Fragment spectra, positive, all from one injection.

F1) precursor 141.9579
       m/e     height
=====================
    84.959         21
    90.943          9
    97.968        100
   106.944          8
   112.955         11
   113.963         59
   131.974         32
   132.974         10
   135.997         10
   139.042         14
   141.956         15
Reads as inorganic or metal-containing ion. Confidence 0.80. Retention 63 s.

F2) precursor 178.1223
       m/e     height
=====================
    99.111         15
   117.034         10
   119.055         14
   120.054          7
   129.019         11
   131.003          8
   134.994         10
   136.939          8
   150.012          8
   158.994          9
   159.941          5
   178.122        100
Ion formula probably C11H16NO+. This scan alone may not settle the call. Retention 89 s.

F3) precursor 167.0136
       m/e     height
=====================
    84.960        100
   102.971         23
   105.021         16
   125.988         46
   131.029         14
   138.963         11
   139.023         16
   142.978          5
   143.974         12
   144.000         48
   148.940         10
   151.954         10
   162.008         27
Likely manganese adduct ion: MnC6H10NO+. Confidence 0.63. Retention 106 s.

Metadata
MS platform: maXis
Study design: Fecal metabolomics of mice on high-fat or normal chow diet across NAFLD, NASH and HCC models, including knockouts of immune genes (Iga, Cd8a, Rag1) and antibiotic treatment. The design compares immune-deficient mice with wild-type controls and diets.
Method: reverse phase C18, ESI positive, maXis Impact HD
Run type: blank
Study: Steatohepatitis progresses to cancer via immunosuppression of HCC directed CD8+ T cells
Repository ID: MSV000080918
